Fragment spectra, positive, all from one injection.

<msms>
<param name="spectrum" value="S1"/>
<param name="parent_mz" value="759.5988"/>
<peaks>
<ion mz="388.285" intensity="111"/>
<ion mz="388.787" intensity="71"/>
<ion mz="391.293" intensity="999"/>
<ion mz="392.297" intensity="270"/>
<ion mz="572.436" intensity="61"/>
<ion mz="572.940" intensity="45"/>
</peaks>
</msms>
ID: Tentative composition C42H80N4NaO6+. This ion alone may not settle the call. Estimated probability 0.84. It comes off at 404 s.
Peak assignments: 388.285 C24H38NO3+

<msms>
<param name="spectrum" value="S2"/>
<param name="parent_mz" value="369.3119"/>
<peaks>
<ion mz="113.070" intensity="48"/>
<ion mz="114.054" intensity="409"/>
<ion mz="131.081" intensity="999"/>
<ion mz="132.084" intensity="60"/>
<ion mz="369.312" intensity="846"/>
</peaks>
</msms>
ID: C21H41N2O3+; most likely C21H40N2O3 as [M+H]+. No structure assigned. Estimated probability 0.79. It comes off at 403 s.
Peak assignments: 113.070 C5H9N2O+; 114.054 C5H8NO2+; 131.081 C5H11N2O2+; 369.312 C21H41N2O3+ (precursor)
Possible structures for C21H40N2O3 [M+H]+ (probability): CCCCCCCCCCCCCCCC(=O)NCCN1CCOC1=O (in silico), p=19%; none of these, p=81%

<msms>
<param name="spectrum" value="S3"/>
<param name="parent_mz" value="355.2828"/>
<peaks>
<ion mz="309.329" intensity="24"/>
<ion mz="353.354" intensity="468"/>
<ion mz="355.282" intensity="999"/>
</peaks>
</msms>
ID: Tentative composition C21H39O4+. This scan alone may not settle the call. It comes off at 404 s.

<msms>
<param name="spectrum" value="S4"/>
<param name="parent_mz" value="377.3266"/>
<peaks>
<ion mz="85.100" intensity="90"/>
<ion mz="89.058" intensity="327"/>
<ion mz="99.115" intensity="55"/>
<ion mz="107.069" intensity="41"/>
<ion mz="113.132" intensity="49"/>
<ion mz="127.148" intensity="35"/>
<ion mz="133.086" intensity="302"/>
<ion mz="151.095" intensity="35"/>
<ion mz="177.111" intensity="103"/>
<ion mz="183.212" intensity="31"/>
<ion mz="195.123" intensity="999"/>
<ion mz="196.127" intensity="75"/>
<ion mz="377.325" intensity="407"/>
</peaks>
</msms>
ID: C21H45O5+; most likely C21H44O5 as [M+H]+. No structure assigned. This scan alone may not settle the call. Estimated probability 0.76. It comes off at 396 s.
Peak assignments: 107.069 C4H11O3+; 113.132 C8H17+; 195.123 C8H19O5+; 377.325 C21H45O5+ (precursor)
Possible structures for C21H44O5 [M+H]+ (probability): 2-[2-[2-(2-tridecoxyethoxy)ethoxy]ethoxy]ethanol, CCCCCCCCCCCCCOCCOCCOCCOCCO, p=28%; 1-[2-[2-[2-(2-pentoxyethoxy)ethoxy]ethoxy]ethoxy]octane, CCCCCCCCOCCOCCOCCOCCOCCCCC, p=3%; 1-[2-[2-[2-(2-hexoxyethoxy)ethoxy]ethoxy]ethoxy]heptane, CCCCCCCOCCOCCOCCOCCOCCCCCC, p=3%; none of these, p=66%

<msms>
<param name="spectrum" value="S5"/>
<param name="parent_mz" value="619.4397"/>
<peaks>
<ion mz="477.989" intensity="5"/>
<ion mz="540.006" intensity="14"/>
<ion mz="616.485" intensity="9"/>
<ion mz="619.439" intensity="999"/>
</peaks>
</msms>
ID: Tentative composition C31H64NaO10+. This ion alone may not settle the call. It comes off at 393 s.

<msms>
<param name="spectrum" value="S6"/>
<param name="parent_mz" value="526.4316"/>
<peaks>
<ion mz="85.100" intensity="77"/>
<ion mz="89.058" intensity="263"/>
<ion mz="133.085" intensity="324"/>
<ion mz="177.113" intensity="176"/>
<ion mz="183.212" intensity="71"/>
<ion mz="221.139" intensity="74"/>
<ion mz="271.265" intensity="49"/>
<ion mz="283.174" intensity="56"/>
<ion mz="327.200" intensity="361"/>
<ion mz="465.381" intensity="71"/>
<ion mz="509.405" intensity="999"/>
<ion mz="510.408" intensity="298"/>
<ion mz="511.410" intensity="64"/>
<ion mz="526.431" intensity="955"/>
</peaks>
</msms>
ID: Tentative composition C27H60NO8+. This ion alone may not settle the call. Estimated probability 0.87. It comes off at 400 s.
Peak assignments: 283.174 C12H27O7+; 327.200 C14H31O8+; 509.405 C27H57O8+ (loss of NH3); 526.431 C27H60NO8+ (precursor)

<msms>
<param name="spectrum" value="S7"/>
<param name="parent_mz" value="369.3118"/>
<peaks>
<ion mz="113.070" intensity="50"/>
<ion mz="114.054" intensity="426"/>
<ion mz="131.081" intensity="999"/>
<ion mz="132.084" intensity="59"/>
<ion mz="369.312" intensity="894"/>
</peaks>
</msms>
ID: C21H41N2O3+; most likely C21H40N2O3 as [M+H]+. No structure assigned. Estimated probability 0.79. It comes off at 402 s.
Peak assignments: 113.070 C5H9N2O+; 114.054 C5H8NO2+; 131.081 C5H11N2O2+; 369.312 C21H41N2O3+ (precursor)
Possible structures for C21H40N2O3 [M+H]+ (probability): CCCCCCCCCCCCCCCC(=O)NCCN1CCOC1=O (in silico), p=19%; none of these, p=81%

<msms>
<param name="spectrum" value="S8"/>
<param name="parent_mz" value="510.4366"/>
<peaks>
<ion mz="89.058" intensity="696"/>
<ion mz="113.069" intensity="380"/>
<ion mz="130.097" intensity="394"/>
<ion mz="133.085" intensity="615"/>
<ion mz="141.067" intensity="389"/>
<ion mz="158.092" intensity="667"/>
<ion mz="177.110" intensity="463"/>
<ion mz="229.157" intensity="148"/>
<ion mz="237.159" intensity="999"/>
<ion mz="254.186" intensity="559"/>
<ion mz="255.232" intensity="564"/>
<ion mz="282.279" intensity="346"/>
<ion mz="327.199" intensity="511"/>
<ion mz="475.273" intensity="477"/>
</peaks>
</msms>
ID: Tentative composition C27H60NO7+. This spectrum alone may not be enough to confirm it. It comes off at 406 s.

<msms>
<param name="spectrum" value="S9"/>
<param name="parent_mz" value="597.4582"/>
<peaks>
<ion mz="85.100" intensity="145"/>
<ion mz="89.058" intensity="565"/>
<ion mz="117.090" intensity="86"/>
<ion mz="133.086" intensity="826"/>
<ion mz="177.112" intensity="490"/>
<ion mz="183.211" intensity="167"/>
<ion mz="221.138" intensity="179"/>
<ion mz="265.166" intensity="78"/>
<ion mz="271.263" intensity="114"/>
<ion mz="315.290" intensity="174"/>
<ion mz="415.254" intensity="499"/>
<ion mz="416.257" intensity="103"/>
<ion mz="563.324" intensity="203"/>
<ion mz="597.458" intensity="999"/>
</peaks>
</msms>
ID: C31H65O10+; most likely C31H64O10 as [M+H]+. No structure assigned. Estimated probability 0.84. It comes off at 392 s.
Peak assignments: 117.090 C6H13O2+; 133.086 C6H13O3+; 183.211 C13H27+; 221.138 C10H21O5+; 271.263 C17H35O2+; 315.290 C19H39O3+; 415.254 C18H39O10+; 597.458 C31H65O10+ (precursor)
Possible structures for C31H64O10 [M+H]+ (probability): CCCCCCCCCCCCCOCCOCCOCCOCCOCCOCCOCCOCCOCCO, p=35%; CCCCCCCCCCC(C)COCCOCCOCCOCCOCCOCCOCCOCCOCCO, p=4%; CC(C)CCCCCCCCCCOCCOCCOCCOCCOCCOCCOCCOCCOCCO, p=4%; CCCCCCCC(CCCCC)OCCOCCOCCOCCOCCOCCOCCOCCOCCO, p=3%; none of these, p=54%

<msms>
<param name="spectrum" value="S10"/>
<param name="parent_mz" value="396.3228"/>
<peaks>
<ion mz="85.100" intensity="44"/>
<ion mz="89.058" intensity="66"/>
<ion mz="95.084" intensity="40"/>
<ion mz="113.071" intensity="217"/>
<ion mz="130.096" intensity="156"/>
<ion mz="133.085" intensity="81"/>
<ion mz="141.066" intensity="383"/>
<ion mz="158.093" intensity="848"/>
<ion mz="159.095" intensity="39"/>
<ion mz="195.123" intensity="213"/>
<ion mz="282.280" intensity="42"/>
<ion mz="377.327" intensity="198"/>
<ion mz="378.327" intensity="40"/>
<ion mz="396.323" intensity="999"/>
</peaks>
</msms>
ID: Tentative composition C22H42N3O3+. This scan alone may not settle the call. Estimated probability 0.80. It comes off at 398 s.
Peak assignments: 85.100 C6H13+; 113.071 C5H9N2O+; 130.096 C5H12N3O+; 141.066 C6H9N2O2+; 158.093 C6H12N3O2+

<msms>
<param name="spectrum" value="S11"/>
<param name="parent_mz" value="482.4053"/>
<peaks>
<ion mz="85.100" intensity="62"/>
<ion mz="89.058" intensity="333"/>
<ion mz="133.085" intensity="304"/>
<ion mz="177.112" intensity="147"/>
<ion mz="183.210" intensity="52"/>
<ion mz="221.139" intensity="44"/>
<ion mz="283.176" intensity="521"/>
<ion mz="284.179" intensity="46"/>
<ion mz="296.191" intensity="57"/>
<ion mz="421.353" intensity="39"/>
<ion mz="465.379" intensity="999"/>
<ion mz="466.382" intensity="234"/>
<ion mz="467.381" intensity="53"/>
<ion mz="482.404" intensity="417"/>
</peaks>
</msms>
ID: C25H56NO7+; most likely C25H52O7 as [M+NH4]+. No structure assigned. This scan alone may not settle the call. Estimated probability 0.88. It comes off at 401 s.
Peak assignments: 183.210 C13H27+; 465.379 C25H53O7+ (loss of NH3); 482.404 C25H56NO7+ (precursor)
Possible structures for C25H52O7 [M+NH4]+ (probability): CCCCCCCCCCCCCOCCOCCOCCOCCOCCOCCO, p=20%; CCCCCCCCCCCC(C)OCCOCCOCCOCCOCCOCCO (in silico), p=9%; none of these, p=71%

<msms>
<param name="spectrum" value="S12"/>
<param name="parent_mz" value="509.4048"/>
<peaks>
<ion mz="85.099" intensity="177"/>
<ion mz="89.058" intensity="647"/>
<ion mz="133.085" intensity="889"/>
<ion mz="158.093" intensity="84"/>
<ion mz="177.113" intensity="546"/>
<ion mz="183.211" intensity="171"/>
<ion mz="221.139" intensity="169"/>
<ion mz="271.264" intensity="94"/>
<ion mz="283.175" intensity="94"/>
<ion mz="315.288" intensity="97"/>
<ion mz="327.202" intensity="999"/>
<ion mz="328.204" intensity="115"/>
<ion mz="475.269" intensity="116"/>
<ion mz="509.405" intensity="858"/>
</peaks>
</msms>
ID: Tentative composition C27H57O8+. This scan alone may not settle the call. Estimated probability 0.79. It comes off at 394 s.
Peak assignments: 183.211 C13H27+; 271.264 C17H35O2+; 283.175 C12H27O7+; 315.288 C19H39O3+; 327.202 C14H31O8+; 509.405 C27H57O8+ (precursor)

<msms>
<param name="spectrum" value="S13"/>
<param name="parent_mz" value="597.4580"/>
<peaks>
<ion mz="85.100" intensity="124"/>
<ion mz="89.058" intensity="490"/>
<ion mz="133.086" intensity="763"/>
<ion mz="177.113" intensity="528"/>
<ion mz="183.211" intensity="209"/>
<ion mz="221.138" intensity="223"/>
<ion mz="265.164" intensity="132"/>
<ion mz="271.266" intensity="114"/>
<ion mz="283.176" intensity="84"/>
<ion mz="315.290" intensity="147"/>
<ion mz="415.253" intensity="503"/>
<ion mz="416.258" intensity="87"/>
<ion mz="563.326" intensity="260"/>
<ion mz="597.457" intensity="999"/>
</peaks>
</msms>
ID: C31H65O10+; most likely C31H64O10 as [M+H]+. No structure assigned. Estimated probability 0.84. It comes off at 398 s.
Peak assignments: 85.100 C6H13+; 133.086 C6H13O3+; 183.211 C13H27+; 221.138 C10H21O5+; 265.164 C12H25O6+; 315.290 C19H39O3+; 415.253 C18H39O10+; 597.457 C31H65O10+ (precursor)
Possible structures for C31H64O10 [M+H]+ (probability): CCCCCCCCCCCCCOCCOCCOCCOCCOCCOCCOCCOCCOCCO, p=35%; CCCCCCCCCCC(C)COCCOCCOCCOCCOCCOCCOCCOCCOCCO, p=4%; CC(C)CCCCCCCCCCOCCOCCOCCOCCOCCOCCOCCOCCOCCO, p=4%; CCCCCCCC(CCCCC)OCCOCCOCCOCCOCCOCCOCCOCCOCCO, p=3%; none of these, p=54%

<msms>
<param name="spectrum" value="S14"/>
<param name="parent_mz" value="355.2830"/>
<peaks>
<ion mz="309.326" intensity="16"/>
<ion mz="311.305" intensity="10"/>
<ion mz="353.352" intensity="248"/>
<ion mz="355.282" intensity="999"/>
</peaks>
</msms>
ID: Tentative composition C21H39O4+. This scan alone may not settle the call. It comes off at 410 s.

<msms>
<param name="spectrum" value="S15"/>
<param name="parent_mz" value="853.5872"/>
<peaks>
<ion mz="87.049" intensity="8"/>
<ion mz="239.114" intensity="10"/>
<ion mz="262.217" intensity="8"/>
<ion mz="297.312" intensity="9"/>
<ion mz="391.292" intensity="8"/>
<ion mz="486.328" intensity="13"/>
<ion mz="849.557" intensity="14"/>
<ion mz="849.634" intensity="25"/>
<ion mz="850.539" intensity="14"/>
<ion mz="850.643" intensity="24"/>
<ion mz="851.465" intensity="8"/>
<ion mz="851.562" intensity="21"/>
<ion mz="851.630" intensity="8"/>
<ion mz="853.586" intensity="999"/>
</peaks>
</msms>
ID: Tentative composition C42H86NaO15+. This ion alone may not settle the call. It comes off at 411 s.

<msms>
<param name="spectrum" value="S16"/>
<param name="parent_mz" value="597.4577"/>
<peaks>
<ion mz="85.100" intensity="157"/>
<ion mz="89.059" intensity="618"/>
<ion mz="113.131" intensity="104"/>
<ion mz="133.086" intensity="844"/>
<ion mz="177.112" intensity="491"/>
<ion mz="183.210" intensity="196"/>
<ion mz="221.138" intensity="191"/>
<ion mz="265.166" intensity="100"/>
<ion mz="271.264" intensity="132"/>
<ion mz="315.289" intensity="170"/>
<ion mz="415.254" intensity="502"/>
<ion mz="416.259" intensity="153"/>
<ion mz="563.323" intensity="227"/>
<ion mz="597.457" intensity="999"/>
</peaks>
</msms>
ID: C31H65O10+; most likely C31H64O10 as [M+H]+. No structure assigned. Class: Organooxygen compounds. Estimated probability 0.83. It comes off at 398 s.
Peak assignments: 113.131 C8H17+; 133.086 C6H13O3+; 183.210 C13H27+; 221.138 C10H21O5+; 271.264 C17H35O2+; 315.289 C19H39O3+; 415.254 C18H39O10+; 597.457 C31H65O10+ (precursor)
Possible structures for C31H64O10 [M+H]+ (probability): CCCCCCCCCCCCCOCCOCCOCCOCCOCCOCCOCCOCCOCCO, p=35%; CCCCCCCCCCC(C)COCCOCCOCCOCCOCCOCCOCCOCCOCCO, p=4%; CC(C)CCCCCCCCCCOCCOCCOCCOCCOCCOCCOCCOCCOCCO, p=4%; CCCCCCCC(CCCCC)OCCOCCOCCOCCOCCOCCOCCOCCOCCO, p=3%; none of these, p=54%

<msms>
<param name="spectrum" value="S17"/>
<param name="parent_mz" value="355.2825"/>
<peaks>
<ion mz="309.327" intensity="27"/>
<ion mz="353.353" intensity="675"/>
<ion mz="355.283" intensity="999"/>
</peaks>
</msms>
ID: Tentative composition C21H39O4+. This scan alone may not settle the call. It comes off at 404 s.

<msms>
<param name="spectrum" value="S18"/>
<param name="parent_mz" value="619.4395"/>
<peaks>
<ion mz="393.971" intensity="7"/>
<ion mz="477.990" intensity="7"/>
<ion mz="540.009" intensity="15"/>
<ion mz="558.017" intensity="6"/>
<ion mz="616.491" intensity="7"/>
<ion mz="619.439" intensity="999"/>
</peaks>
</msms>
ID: Tentative composition C31H64NaO10+. This ion alone may not settle the call. It comes off at 390 s.

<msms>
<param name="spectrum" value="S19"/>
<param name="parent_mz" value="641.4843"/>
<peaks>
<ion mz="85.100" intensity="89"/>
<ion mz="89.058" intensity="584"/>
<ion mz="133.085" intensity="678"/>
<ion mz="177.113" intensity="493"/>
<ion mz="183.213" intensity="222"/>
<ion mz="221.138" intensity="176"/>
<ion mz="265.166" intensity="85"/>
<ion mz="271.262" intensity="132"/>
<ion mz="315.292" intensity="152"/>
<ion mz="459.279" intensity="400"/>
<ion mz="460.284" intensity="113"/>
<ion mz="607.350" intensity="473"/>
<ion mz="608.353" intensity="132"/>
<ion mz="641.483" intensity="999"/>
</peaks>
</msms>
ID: Tentative composition C33H69O11+. This scan alone may not settle the call. It comes off at 398 s.

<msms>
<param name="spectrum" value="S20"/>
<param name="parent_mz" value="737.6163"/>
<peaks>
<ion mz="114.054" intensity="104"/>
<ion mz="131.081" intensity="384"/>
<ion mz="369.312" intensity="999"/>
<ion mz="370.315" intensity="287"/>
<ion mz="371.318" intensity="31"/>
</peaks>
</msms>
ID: Tentative composition C42H81N4O6+. Estimated probability 0.87. It comes off at 402 s.
Peak assignments: 114.054 C5H8NO2+; 131.081 C5H11N2O2+; 369.312 C21H41N2O3+

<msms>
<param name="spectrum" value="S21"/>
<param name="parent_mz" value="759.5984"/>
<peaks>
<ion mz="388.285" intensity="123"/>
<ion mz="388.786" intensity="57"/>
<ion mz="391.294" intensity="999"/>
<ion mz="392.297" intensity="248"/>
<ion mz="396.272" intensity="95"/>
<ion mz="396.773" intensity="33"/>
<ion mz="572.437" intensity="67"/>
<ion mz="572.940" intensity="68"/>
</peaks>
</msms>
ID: Tentative composition C42H80N4NaO6+. This ion alone may not settle the call. Estimated probability 0.73. It comes off at 402 s.
Peak assignments: 388.285 C24H38NO3+; 396.272 C20H39NNaO5+; 572.437 C32H59N3NaO4+

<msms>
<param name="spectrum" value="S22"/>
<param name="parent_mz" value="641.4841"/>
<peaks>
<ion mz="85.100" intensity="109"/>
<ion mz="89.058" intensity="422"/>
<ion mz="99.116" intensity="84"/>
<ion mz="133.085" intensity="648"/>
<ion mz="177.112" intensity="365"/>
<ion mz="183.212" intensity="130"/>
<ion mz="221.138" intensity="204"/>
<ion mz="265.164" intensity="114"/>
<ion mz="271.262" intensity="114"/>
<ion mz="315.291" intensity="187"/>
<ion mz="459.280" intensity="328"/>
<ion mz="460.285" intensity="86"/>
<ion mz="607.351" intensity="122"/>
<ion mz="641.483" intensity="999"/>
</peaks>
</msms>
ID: Tentative composition C33H69O11+. This scan alone may not settle the call. Estimated probability 0.84. It comes off at 390 s.
Peak assignments: 99.116 C7H15+; 133.085 C6H13O3+; 221.138 C10H21O5+; 265.164 C12H25O6+; 271.262 C17H35O2+; 459.280 C20H43O11+; 641.483 C33H69O11+ (precursor)
Possible structures for C33H68O11 [M+H]+ (probability): C13-Alcohol-10-ethoxylate, CCCCCCCCCCCCCOCCOCCOCCOCCOCCOCCOCCOCCOCCOCCO, p=10%; none of these, p=90%

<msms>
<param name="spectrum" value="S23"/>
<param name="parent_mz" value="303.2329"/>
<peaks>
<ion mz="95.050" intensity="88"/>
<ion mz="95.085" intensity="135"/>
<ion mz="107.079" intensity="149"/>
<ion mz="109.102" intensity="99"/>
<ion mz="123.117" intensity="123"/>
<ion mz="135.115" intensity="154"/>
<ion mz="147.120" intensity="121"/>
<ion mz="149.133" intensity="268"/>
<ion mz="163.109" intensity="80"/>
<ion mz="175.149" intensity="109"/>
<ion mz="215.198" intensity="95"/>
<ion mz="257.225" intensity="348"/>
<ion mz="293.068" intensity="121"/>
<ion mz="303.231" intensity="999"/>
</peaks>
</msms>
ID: Tentative composition C20H31O2+. It comes off at 407 s.

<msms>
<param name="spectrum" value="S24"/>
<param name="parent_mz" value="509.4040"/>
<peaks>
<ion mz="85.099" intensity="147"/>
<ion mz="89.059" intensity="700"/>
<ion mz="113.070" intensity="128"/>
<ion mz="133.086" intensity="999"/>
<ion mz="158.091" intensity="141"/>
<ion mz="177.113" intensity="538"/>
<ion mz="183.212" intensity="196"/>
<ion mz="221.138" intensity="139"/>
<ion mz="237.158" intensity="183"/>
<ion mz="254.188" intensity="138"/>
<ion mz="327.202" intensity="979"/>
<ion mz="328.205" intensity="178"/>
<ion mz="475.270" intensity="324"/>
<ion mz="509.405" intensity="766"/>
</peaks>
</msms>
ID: Tentative composition C27H57O8+. This scan alone may not settle the call. It comes off at 400 s.

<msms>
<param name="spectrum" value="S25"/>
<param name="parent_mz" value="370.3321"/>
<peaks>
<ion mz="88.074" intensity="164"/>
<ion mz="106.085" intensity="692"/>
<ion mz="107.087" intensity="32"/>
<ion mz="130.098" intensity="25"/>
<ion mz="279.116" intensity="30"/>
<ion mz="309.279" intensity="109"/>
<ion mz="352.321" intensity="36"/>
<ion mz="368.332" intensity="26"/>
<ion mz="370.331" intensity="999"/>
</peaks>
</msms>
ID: Composition C22H44NO3+; not identified further. This scan alone may not settle the call. Estimated probability 0.98. It comes off at 398 s.
Peak assignments: 106.085 C4H12NO2+; 309.279 C20H37O2+ (loss of C2H7NO); 352.321 C22H42NO2+ (loss of H2O); 370.331 C22H44NO3+ (precursor)

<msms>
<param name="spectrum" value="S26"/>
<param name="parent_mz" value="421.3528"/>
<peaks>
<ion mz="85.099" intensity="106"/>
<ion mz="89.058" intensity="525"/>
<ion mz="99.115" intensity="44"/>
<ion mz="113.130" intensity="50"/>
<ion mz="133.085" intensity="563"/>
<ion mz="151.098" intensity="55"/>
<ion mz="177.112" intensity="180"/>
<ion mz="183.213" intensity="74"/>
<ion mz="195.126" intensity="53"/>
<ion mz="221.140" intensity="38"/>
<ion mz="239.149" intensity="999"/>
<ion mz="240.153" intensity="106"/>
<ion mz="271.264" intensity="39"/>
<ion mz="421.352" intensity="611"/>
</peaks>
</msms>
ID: Composition C23H49O6+; not identified further. This scan alone may not settle the call. It comes off at 396 s.

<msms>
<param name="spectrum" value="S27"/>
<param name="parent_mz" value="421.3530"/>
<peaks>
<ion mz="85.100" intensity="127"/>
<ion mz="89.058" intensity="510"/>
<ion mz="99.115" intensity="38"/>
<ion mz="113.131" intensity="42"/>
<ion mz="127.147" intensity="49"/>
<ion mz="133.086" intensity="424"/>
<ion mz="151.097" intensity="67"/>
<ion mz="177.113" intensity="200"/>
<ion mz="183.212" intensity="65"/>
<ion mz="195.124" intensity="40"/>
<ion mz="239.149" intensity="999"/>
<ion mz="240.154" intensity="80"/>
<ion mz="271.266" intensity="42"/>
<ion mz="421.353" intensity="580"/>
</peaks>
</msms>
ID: C23H49O6+; most likely C23H48O6 as [M+H]+. No structure assigned. This scan alone may not settle the call. Estimated probability 0.79. It comes off at 394 s.
Peak assignments: 113.131 C8H17+; 127.147 C9H19+; 151.097 C6H15O4+; 239.149 C10H23O6+; 421.353 C23H49O6+ (precursor)
Possible structures for C23H48O6 [M+H]+ (probability): 2-[2-[2-[2-(2-tridecoxyethoxy)ethoxy]ethoxy]ethoxy]ethanol, CCCCCCCCCCCCCOCCOCCOCCOCCOCCO, p=30%; CCCCCCCC(CCCCC)OCCOCCOCCOCCOCCO, p=6%; CCCCCCCCC(CCCC)OCCOCCOCCOCCOCCO, p=5%; CCCCCCCOCCOCCOCCOCCOCCOCCCCCC, p=3%; none of these, p=56%

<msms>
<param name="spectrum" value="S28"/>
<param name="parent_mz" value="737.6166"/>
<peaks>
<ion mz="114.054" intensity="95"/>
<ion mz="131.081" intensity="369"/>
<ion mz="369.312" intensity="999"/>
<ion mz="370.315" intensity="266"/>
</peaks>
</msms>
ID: Tentative composition C42H81N4O6+. Estimated probability 0.87. It comes off at 403 s.
Peak assignments: 114.054 C5H8NO2+; 131.081 C5H11N2O2+; 369.312 C21H41N2O3+

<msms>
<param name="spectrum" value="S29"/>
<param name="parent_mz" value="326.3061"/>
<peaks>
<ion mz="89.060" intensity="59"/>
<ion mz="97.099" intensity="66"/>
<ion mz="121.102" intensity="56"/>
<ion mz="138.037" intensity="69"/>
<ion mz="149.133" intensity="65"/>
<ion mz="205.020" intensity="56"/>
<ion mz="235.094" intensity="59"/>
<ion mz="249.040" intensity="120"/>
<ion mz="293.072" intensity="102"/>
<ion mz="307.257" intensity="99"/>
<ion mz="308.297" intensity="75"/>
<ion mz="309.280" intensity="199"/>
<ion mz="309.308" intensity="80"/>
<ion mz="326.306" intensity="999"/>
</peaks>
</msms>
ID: Tentative composition C20H40NO2+. It comes off at 406 s.
